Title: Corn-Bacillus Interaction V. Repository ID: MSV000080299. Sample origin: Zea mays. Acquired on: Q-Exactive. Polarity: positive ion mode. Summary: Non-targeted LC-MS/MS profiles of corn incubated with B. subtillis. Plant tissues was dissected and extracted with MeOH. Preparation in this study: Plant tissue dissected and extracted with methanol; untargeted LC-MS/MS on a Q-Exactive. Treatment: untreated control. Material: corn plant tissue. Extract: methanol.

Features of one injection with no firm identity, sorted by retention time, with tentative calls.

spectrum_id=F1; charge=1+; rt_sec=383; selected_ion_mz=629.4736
79.0548  26 C6H7+
81.0699  113 C6H9+
83.0862  18 C6H11+
91.0545  18 C7H7+
93.0700  84 C7H9+
95.0858  120 C7H11+
99.0814  56 C6H11O+
105.0709  26 C8H9+
107.0865  69 C8H11+
109.1023  72
119.0868  25
121.1026  75
123.1177  24 C9H15+
131.0872  15
133.1027  48
135.1185  59
147.1181  25
149.1335  29 C11H17+
151.1130  14
161.1336  43
179.1432  170 C12H19O+
189.1656  14
209.1178  52 C12H17O3+
239.0584  18
249.1462  102 C13H22NaO3+
277.2158  93 C18H29O2+
293.2127  23 C18H29O3+
337.2783  21
340.8011  16
341.7736  15
349.2356  389
350.2447  82
351.2531  21 C21H35O4+
447.3494  23 C28H47O4+
613.4816  100
629.4743  1000 C37H66NaO6+ precursor
//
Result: Ion formula probably C37H66NaO6+.

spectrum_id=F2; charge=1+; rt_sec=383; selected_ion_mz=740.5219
81.0701  121 C6H9+
83.0857  62 C6H11+
93.0699  26
95.0856  100 C7H11+
97.1014  33
107.0858  25
109.1011  52 C8H13+
119.0854  24
121.1014  28
123.1184  29
149.1343  21
306.2786  1000 C20H36NO+
307.2820  248
308.2921  21
337.2734  260 C21H37O3+
338.2769  58
599.5037  89 C39H67O4+
600.5067  45
//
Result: C41H75NO8P+; most likely C41H74NO8P as [M+H]+. No structure assigned.
Possible structures for C41H74NO8P [M+H]+ (probability): LNAPE 18:2/N-18:2, CCCCCC=CCC=CCCCCCCCC(=O)NCCOP(=O)(O)OCC(O)COC(=O)CCCCCCCC=CCC=CCCCCC (30%) | not listed (70%)

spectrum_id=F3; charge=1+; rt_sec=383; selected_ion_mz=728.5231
79.0545  130 C6H7+
81.0701  594 C6H9+
82.0742  33
83.0857  125 C6H11+
85.1013  41 C6H13+
91.0541  63 C7H7+
93.0699  217 C7H9+
95.0856  521 C7H11+
96.0898  33
97.1013  97 C7H13+
105.0699  74 C8H9+
107.0856  130 C8H11+
109.1013  289 C8H13+
112.9998  72 CH6O4P+
119.0870  65
121.1013  157 C9H13+
123.1168  165 C9H15+
133.1012  110 C10H13+
135.1168  119 C10H15+
137.1325  60 C10H17+
147.1170  61 C11H15+
149.1327  53 C11H17+
161.1328  52 C12H17+
163.1479  46 C12H19+
169.0260  214 C4H10O5P+
175.1506  54
245.2302  33
263.2364  105 C18H31O+
319.2681  36
337.2734  62 C21H37O3+
447.3463  62 C28H47O4+
573.4885  56 C37H65O4+
575.5036  340 C37H67O4+
599.5035  1000 C39H67O4+
600.5071  524
601.5176  482 C39H69O4+
//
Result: Likely CCCCCC=CCC=CCCCCCCCC(=O)OCC(COP(=O)(O)OC)OC(=O)CCCCCCCC=CCC=CCCCCC or a close isomer (C40H71O8P, [M+NH4]+).
Possible structures for C40H71O8P [M+NH4]+ (probability): CCCCCC=CCC=CCCCCCCCC(=O)OCC(COP(=O)(O)OC)OC(=O)CCCCCCCC=CCC=CCCCCC (71%) | CCC=CCC=CCC=CCCCCCCCCCC(=O)OC(COC(=O)CCCCCCCC=CCCCCCC)COP(=O)(O)OC (3%) | not listed (26%)

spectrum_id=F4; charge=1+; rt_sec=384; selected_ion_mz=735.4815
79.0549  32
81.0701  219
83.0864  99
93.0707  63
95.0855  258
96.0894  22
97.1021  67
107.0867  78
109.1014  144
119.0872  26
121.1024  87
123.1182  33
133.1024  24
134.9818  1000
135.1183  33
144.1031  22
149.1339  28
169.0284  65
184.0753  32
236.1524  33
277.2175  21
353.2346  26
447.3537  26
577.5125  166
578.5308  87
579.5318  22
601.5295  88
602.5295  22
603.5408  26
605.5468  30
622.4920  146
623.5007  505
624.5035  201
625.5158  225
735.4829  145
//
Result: Ion formula probably C40H72KO9+. Another ion of the same compound would help confirm this.

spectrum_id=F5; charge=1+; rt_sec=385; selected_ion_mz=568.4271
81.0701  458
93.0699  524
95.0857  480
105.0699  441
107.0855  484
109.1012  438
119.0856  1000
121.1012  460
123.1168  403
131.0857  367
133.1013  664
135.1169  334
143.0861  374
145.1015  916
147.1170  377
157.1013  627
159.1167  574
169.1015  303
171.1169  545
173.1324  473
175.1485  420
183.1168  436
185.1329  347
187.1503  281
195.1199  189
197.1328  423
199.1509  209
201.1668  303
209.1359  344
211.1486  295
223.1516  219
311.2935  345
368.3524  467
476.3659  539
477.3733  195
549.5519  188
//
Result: Fragments with one fitting formula: 173.1324 C13H17+, 171.1169 C13H15+, 169.1015 C13H13+, 159.1167 C12H15+, 157.1013 C12H13+, 147.1170 C11H15+, 145.1015 C11H13+, 143.0861 C11H11+, 135.1169 C10H15+, 133.1013 C10H13+, 131.0857 C10H11+, 123.1168 C9H15+, 121.1012 C9H13+, 119.0856 C9H11+, 109.1012 C8H13+, 107.0855 C8H11+, 105.0699 C8H9+, 95.0857 C7H11+, 93.0699 C7H9+, 81.0701 C6H9+. No formula scored well. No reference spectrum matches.

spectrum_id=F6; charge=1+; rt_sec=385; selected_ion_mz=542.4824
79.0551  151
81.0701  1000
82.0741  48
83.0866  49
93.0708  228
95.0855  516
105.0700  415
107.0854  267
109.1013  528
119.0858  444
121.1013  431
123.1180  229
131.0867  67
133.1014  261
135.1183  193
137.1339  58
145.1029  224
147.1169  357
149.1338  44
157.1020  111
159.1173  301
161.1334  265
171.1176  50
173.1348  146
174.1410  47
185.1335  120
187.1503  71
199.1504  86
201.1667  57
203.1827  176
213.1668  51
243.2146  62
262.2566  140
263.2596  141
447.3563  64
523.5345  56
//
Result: Fragments with one fitting formula: 161.1334 C12H17+, 159.1173 C12H15+, 157.1020 C12H13+, 147.1169 C11H15+, 133.1014 C10H13+, 121.1013 C9H13+, 119.0858 C9H11+, 109.1013 C8H13+, 107.0854 C8H11+, 105.0700 C8H9+, 95.0855 C7H11+, 93.0708 C7H9+, 81.0701 C6H9+, 79.0551 C6H7+. No formula scored well. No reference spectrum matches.

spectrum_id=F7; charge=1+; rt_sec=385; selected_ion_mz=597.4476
79.0546  60 C6H7+
81.0701  178 C6H9+
83.0863  48 C6H11+
85.1019  19 C6H13+
89.0605  43
91.0550  42 C7H7+
93.0701  92 C7H9+
95.0856  171 C7H11+
101.9501  10
105.0706  31 C8H9+
107.0869  51
109.1013  83 C8H13+
119.0867  49
121.1012  76 C9H13+
123.1177  20 C9H15+
133.0867  14
133.1024  15
135.1176  18 C10H15+
137.1337  12
139.1129  9
147.1181  19
149.1342  17
161.1341  15
171.1181  10
173.1195  10
175.1497  11
195.1398  12
263.2391  13
282.2818  11
286.1772  11
317.2089  241 C18H30NaO3+
318.2168  40
340.2129  11
447.3535  44
538.4542  11
597.4486  1000 C36H62NaO5+ precursor
//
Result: Ion formula probably C36H62NaO5+.
Possible structures for C36H62O5 [M+Na]+ (probability): CCCCCC=CCC=CCCCCCCCC(=O)OOOC(=O)CCCCCCCC=CCC=CCCCCC (27%) | not listed (73%)

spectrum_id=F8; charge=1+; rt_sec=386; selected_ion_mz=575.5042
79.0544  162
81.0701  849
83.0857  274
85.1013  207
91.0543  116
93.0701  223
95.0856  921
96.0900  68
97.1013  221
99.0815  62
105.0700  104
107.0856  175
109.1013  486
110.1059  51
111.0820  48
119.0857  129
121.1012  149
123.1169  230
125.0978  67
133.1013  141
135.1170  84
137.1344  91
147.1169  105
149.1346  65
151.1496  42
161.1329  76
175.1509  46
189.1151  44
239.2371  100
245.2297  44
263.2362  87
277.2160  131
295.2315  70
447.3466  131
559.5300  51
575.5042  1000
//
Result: Formula candidates: C37H67O4+ (score 0.75, explains 97%). Assuming C37H67O4+: fragment formulas: 447.3466 C28H47O4+, 277.2160 C18H29O2+, 263.2362 C18H31O+, 239.2371 C16H31O+, 161.1329 C12H17+, 147.1169 C11H15+, 135.1170 C10H15+, 133.1013 C10H13+, 123.1169 C9H15+, 121.1012 C9H13+, 119.0857 C9H11+, 109.1013 C8H13+, 107.0856 C8H11+, 105.0700 C8H9+, 99.0815 C6H11O+, 97.1013 C7H13+, 95.0856 C7H11+, 93.0701 C7H9+, 91.0543 C7H7+, 85.1013 C6H13+, 83.0857 C6H11+, 81.0701 C6H9+, 79.0544 C6H7+. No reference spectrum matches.
